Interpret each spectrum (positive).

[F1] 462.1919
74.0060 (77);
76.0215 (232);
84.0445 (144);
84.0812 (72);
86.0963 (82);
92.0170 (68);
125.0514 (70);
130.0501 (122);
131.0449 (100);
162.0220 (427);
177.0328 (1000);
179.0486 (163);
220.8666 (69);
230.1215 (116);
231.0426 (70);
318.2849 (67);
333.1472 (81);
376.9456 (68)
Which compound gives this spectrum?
Ion C19H32N3O8S+, likely [M+H]+ of C19H31N3O8S; structure open. Likely class: Carboxylic acids and derivatives. Confidence 0.86. It comes off at 196 s.
Peak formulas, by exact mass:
- m/z 333.1472 C14H25N2O5S+
- m/z 230.1215 C11H20NO2S+
- m/z 162.0220 C5H8NO3S+
- m/z 131.0449 C4H7N2O3+
- m/z 130.0501 C5H8NO3+
- m/z 92.0170 C2H6NOS+
- m/z 86.0963 C5H12N+
- m/z 84.0812 C5H10N+
- m/z 84.0445 C4H6NO+
- m/z 76.0215 C2H6NS+
- m/z 74.0060 C2H4NS+

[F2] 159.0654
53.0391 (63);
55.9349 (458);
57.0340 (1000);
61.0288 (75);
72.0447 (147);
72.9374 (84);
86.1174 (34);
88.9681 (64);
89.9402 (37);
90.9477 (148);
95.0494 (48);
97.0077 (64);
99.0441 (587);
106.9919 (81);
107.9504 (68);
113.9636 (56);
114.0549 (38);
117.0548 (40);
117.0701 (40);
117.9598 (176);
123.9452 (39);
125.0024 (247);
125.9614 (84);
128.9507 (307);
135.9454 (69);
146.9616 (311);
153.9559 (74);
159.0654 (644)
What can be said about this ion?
Best ion formula, uncertain: C7H11O4+. It comes off at 207 s.

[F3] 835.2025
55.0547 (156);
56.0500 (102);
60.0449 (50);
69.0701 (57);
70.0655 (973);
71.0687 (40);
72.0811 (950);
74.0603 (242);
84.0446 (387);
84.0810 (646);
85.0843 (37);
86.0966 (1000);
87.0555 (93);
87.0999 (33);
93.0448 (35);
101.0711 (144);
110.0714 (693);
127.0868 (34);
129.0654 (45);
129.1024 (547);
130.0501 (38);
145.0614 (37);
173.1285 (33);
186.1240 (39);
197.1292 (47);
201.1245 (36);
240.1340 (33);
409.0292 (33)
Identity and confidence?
Small ions: 129.1024 C6H13N2O+, 110.0714 C5H8N3+, 101.0711 C4H9N2O+, 87.0555 C3H7N2O+, 86.0966 C5H12N+, 84.0810 C5H10N+, 84.0446 C4H6NO+, 74.0603 C3H8NO+, 72.0811 C4H10N+, 70.0655 C4H8N+, 69.0701 C5H9+, 60.0449 C2H6NO+, 56.0500 C3H6N+, 55.0547 C4H7+. It comes off at 216 s.

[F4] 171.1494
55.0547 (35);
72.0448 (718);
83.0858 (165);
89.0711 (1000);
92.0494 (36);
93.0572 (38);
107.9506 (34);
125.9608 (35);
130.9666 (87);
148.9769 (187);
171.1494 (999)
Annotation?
Tentatively 3-Cyclohexyl-1,1-dimethylurea, CN(C)C(=O)NC1CCCCC1 (C9H18N2O, [M+H]+). Confidence 0.58. It comes off at 217 s.
Peak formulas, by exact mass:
- m/z 171.1494 C9H19N2O+ (precursor)
- m/z 89.0711 C3H9N2O+ (loss of C6H10)
- m/z 83.0858 C6H11+ (loss of C3H8N2O)
- m/z 72.0448 C3H6NO+ (loss of C6H13N)
Structure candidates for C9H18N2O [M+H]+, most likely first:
- 3-Cyclohexyl-1,1-dimethylurea, CN(C)C(=O)NC1CCCCC1 0.58
- not listed 0.42

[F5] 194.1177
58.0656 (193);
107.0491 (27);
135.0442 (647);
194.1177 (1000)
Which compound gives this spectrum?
Tentatively (4-carboxyphenyl)methyl-trimethylazanium, C[N+](C)(C)Cc1ccc(C(=O)O)cc1 (C11H16NO2, [M]+). Confidence 0.58. It comes off at 221 s.
Peak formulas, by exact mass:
- m/z 194.1177 C11H16NO2+ (precursor)
- m/z 135.0442 C8H7O2+ (loss of C3H9N)
- m/z 107.0491 C7H7O+ (loss of C4H9NO)
- m/z 58.0656 C3H8N+
Structure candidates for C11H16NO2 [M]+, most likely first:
- (4-carboxyphenyl)methyl-trimethylazanium, C[N+](C)(C)Cc1ccc(C(=O)O)cc1 0.58
- (3-carboxyphenyl)methyl-trimethylazanium, C[N+](C)(C)Cc1cccc(C(=O)O)c1 0.06
- not listed 0.36

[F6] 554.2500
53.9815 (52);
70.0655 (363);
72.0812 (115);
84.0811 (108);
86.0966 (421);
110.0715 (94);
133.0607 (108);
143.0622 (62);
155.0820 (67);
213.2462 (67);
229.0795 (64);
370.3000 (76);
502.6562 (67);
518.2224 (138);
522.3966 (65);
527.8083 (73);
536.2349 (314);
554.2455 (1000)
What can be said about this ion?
Small ions: 155.0820 C7H11N2O2+, 110.0715 C5H8N3+, 86.0966 C5H12N+, 84.0811 C5H10N+, 72.0812 C4H10N+, 70.0655 C4H8N+. It comes off at 228 s.

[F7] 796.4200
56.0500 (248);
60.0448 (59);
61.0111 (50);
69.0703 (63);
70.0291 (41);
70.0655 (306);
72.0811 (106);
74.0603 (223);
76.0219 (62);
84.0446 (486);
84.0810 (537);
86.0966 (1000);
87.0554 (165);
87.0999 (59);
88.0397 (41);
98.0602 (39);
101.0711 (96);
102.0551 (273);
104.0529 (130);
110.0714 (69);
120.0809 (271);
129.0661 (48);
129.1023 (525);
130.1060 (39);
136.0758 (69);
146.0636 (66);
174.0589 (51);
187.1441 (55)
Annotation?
Small ions: 136.0758 C8H10NO+, 129.1023 C6H13N2O+, 120.0809 C8H10N+, 110.0714 C5H8N3+, 102.0551 C4H8NO2+, 101.0711 C4H9N2O+, 87.0554 C3H7N2O+, 86.0966 C5H12N+, 84.0810 C5H10N+, 84.0446 C4H6NO+, 74.0603 C3H8NO+, 72.0811 C4H10N+, 70.0655 C4H8N+, 69.0703 C5H9+, 60.0448 C2H6NO+, 56.0500 C3H6N+. It comes off at 239 s.

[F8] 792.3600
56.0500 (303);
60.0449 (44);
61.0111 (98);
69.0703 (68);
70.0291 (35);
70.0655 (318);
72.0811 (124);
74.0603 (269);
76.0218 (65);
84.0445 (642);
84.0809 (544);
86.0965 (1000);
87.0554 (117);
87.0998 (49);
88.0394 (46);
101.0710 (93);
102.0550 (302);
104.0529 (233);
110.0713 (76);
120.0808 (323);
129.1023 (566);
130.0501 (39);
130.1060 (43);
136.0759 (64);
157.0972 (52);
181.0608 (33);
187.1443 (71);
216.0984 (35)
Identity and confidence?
Small ions: 157.0972 C7H13N2O2+, 136.0759 C8H10NO+, 129.1023 C6H13N2O+, 120.0808 C8H10N+, 110.0713 C5H8N3+, 102.0550 C4H8NO2+, 101.0710 C4H9N2O+, 87.0554 C3H7N2O+, 86.0965 C5H12N+, 84.0809 C5H10N+, 84.0445 C4H6NO+, 74.0603 C3H8NO+, 72.0811 C4H10N+, 70.0655 C4H8N+, 69.0703 C5H9+, 56.0500 C3H6N+. It comes off at 240 s.

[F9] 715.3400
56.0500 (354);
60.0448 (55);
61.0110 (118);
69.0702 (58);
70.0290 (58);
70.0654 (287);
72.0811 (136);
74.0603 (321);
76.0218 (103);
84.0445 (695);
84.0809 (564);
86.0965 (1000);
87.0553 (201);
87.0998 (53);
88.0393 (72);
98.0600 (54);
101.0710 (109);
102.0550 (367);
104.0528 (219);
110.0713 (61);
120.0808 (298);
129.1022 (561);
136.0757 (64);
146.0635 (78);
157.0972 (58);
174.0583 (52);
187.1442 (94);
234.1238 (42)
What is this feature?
Small ions: 157.0972 C7H13N2O2+, 136.0757 C8H10NO+, 129.1022 C6H13N2O+, 120.0808 C8H10N+, 110.0713 C5H8N3+, 102.0550 C4H8NO2+, 101.0710 C4H9N2O+, 98.0600 C5H8NO+, 88.0393 C3H6NO2+, 87.0553 C3H7N2O+, 86.0965 C5H12N+, 84.0809 C5H10N+, 84.0445 C4H6NO+, 74.0603 C3H8NO+, 72.0811 C4H10N+, 70.0654 C4H8N+, 70.0290 C3H4NO+, 69.0702 C5H9+, 60.0448 C2H6NO+, 56.0500 C3H6N+. It comes off at 241 s.

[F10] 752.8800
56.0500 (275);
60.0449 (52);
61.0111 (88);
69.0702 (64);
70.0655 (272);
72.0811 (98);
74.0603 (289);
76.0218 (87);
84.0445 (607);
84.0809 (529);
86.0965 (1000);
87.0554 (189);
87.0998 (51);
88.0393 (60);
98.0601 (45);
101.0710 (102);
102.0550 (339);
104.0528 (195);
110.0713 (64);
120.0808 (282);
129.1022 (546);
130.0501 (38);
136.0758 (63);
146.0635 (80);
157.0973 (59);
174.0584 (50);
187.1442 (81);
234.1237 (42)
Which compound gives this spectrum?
Small ions: 157.0973 C7H13N2O2+, 136.0758 C8H10NO+, 129.1022 C6H13N2O+, 120.0808 C8H10N+, 110.0713 C5H8N3+, 102.0550 C4H8NO2+, 101.0710 C4H9N2O+, 88.0393 C3H6NO2+, 87.0554 C3H7N2O+, 86.0965 C5H12N+, 84.0809 C5H10N+, 84.0445 C4H6NO+, 74.0603 C3H8NO+, 72.0811 C4H10N+, 70.0655 C4H8N+, 69.0702 C5H9+, 60.0449 C2H6NO+, 56.0500 C3H6N+. It comes off at 243 s.

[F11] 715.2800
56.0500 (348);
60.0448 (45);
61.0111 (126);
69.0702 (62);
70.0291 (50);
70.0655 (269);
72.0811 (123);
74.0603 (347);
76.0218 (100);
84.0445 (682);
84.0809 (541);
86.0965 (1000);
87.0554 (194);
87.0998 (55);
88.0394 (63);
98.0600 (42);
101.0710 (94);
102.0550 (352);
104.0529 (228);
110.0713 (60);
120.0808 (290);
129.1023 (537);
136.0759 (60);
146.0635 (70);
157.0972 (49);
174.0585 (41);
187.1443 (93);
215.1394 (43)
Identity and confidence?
Candidate ion formulas, none certain: C38H43N4O8S+ (100% of fragment height). Small ions: 136.0759 C8H10NO+, 129.1023 C6H13N2O+, 120.0808 C8H10N+, 110.0713 C5H8N3+, 102.0550 C4H8NO2+, 101.0710 C4H9N2O+, 88.0394 C3H6NO2+, 87.0554 C3H7N2O+, 86.0965 C5H12N+, 84.0809 C5H10N+, 84.0445 C4H6NO+, 74.0603 C3H8NO+, 72.0811 C4H10N+, 70.0655 C4H8N+, 69.0702 C5H9+, 56.0500 C3H6N+. It comes off at 245 s.

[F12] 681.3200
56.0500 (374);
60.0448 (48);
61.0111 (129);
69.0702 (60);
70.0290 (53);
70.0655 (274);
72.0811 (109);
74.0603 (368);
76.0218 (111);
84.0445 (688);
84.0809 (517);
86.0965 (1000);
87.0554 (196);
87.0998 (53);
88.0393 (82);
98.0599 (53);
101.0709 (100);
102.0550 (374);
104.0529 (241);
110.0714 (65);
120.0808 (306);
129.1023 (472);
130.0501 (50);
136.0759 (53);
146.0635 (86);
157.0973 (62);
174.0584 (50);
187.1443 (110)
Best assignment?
Candidate ion formulas, none certain: C37H49N2O8S+ (97% of fragment height). Small ions: 157.0973 C7H13N2O2+, 136.0759 C8H10NO+, 129.1023 C6H13N2O+, 120.0808 C8H10N+, 110.0714 C5H8N3+, 102.0550 C4H8NO2+, 101.0709 C4H9N2O+, 98.0599 C5H8NO+, 88.0393 C3H6NO2+, 87.0554 C3H7N2O+, 86.0965 C5H12N+, 84.0809 C5H10N+, 84.0445 C4H6NO+, 74.0603 C3H8NO+, 72.0811 C4H10N+, 70.0655 C4H8N+, 70.0290 C3H4NO+, 69.0702 C5H9+, 56.0500 C3H6N+. It comes off at 245 s.

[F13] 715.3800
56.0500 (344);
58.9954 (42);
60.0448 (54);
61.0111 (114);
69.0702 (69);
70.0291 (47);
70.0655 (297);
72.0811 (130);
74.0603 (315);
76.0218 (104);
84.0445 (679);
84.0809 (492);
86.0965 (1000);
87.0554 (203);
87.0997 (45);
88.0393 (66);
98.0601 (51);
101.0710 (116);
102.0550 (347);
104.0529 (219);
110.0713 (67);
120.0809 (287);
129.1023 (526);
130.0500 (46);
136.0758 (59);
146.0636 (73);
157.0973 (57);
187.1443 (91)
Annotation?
Small ions: 157.0973 C7H13N2O2+, 136.0758 C8H10NO+, 129.1023 C6H13N2O+, 120.0809 C8H10N+, 110.0713 C5H8N3+, 102.0550 C4H8NO2+, 101.0710 C4H9N2O+, 98.0601 C5H8NO+, 88.0393 C3H6NO2+, 87.0554 C3H7N2O+, 86.0965 C5H12N+, 84.0809 C5H10N+, 84.0445 C4H6NO+, 74.0603 C3H8NO+, 72.0811 C4H10N+, 70.0655 C4H8N+, 69.0702 C5H9+, 60.0448 C2H6NO+, 56.0500 C3H6N+. It comes off at 247 s.

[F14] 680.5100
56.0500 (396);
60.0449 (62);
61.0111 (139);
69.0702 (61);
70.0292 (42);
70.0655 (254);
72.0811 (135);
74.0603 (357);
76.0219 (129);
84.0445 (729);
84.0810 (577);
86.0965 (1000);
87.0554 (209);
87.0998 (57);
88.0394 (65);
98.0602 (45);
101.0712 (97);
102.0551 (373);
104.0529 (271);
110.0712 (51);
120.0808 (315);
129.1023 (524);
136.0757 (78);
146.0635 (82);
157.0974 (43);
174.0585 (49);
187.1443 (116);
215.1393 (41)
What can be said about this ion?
Small ions: 136.0757 C8H10NO+, 129.1023 C6H13N2O+, 120.0808 C8H10N+, 110.0712 C5H8N3+, 102.0551 C4H8NO2+, 101.0712 C4H9N2O+, 88.0394 C3H6NO2+, 87.0554 C3H7N2O+, 86.0965 C5H12N+, 84.0810 C5H10N+, 84.0445 C4H6NO+, 74.0603 C3H8NO+, 72.0811 C4H10N+, 70.0655 C4H8N+, 69.0702 C5H9+, 60.0449 C2H6NO+, 56.0500 C3H6N+. It comes off at 247 s.

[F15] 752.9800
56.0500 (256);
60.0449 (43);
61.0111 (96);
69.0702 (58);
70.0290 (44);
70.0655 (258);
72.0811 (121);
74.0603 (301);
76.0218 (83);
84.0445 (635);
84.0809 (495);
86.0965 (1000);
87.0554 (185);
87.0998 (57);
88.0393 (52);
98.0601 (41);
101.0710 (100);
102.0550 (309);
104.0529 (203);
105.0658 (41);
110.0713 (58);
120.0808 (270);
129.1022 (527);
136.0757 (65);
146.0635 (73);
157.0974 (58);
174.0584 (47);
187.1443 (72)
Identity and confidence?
Small ions: 157.0974 C7H13N2O2+, 136.0757 C8H10NO+, 129.1022 C6H13N2O+, 120.0808 C8H10N+, 110.0713 C5H8N3+, 102.0550 C4H8NO2+, 101.0710 C4H9N2O+, 88.0393 C3H6NO2+, 87.0554 C3H7N2O+, 86.0965 C5H12N+, 84.0809 C5H10N+, 84.0445 C4H6NO+, 74.0603 C3H8NO+, 72.0811 C4H10N+, 70.0655 C4H8N+, 69.0702 C5H9+, 56.0500 C3H6N+. It comes off at 247 s.

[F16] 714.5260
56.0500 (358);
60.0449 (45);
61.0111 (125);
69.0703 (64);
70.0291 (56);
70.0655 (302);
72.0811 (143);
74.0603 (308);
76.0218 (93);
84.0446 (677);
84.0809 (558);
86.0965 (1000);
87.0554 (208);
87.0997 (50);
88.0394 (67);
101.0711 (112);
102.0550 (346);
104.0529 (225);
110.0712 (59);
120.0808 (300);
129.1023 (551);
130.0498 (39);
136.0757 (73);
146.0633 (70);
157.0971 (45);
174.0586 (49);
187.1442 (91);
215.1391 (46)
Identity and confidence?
Small ions: 136.0757 C8H10NO+, 129.1023 C6H13N2O+, 120.0808 C8H10N+, 110.0712 C5H8N3+, 102.0550 C4H8NO2+, 101.0711 C4H9N2O+, 88.0394 C3H6NO2+, 87.0554 C3H7N2O+, 86.0965 C5H12N+, 84.0809 C5H10N+, 84.0446 C4H6NO+, 74.0603 C3H8NO+, 72.0811 C4H10N+, 70.0655 C4H8N+, 70.0291 C3H4NO+, 69.0703 C5H9+, 56.0500 C3H6N+. It comes off at 248 s.

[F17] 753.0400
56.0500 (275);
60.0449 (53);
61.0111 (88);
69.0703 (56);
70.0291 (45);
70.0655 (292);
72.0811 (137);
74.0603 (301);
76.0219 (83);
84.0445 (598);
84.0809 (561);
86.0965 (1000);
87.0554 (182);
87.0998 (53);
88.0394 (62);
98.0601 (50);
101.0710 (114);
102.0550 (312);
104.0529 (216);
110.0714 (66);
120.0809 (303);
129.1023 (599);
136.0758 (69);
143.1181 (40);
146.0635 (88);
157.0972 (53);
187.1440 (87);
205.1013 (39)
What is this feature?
Small ions: 157.0972 C7H13N2O2+, 136.0758 C8H10NO+, 129.1023 C6H13N2O+, 120.0809 C8H10N+, 110.0714 C5H8N3+, 102.0550 C4H8NO2+, 101.0710 C4H9N2O+, 98.0601 C5H8NO+, 88.0394 C3H6NO2+, 87.0554 C3H7N2O+, 86.0965 C5H12N+, 84.0809 C5H10N+, 84.0445 C4H6NO+, 74.0603 C3H8NO+, 72.0811 C4H10N+, 70.0655 C4H8N+, 69.0703 C5H9+, 60.0449 C2H6NO+, 56.0500 C3H6N+. It comes off at 249 s.

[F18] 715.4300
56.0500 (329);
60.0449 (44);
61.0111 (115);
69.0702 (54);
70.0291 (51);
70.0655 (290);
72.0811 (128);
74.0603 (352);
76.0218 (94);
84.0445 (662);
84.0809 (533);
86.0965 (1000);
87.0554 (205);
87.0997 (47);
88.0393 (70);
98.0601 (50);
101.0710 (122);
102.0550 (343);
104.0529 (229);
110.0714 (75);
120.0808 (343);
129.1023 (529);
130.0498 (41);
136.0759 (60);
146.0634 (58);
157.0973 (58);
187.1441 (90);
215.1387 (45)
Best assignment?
Small ions: 157.0973 C7H13N2O2+, 136.0759 C8H10NO+, 129.1023 C6H13N2O+, 120.0808 C8H10N+, 110.0714 C5H8N3+, 102.0550 C4H8NO2+, 101.0710 C4H9N2O+, 88.0393 C3H6NO2+, 87.0554 C3H7N2O+, 86.0965 C5H12N+, 84.0809 C5H10N+, 84.0445 C4H6NO+, 74.0603 C3H8NO+, 72.0811 C4H10N+, 70.0655 C4H8N+, 70.0291 C3H4NO+, 69.0702 C5H9+, 56.0500 C3H6N+. It comes off at 249 s.

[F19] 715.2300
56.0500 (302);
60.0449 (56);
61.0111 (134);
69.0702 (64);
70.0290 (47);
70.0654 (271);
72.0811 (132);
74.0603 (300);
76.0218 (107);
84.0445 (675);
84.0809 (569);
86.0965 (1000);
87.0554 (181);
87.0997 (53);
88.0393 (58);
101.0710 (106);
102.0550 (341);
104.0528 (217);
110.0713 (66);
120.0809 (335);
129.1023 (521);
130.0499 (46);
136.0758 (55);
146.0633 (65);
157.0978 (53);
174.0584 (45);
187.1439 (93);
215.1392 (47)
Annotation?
Small ions: 157.0978 C7H13N2O2+, 136.0758 C8H10NO+, 129.1023 C6H13N2O+, 120.0809 C8H10N+, 110.0713 C5H8N3+, 102.0550 C4H8NO2+, 101.0710 C4H9N2O+, 88.0393 C3H6NO2+, 87.0554 C3H7N2O+, 86.0965 C5H12N+, 84.0809 C5H10N+, 84.0445 C4H6NO+, 74.0603 C3H8NO+, 72.0811 C4H10N+, 70.0654 C4H8N+, 69.0702 C5H9+, 60.0449 C2H6NO+, 56.0500 C3H6N+. It comes off at 250 s.

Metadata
Organism or sample type: Mus musculus
Mass spectrometer: Q Exactive
This injection: method: reverse phase C18, positive ESI, Q Exactive; material: liver; extract: methanol-water (1:1)
Dataset: ABX 3D Mouse Plates 1-16
MassIVE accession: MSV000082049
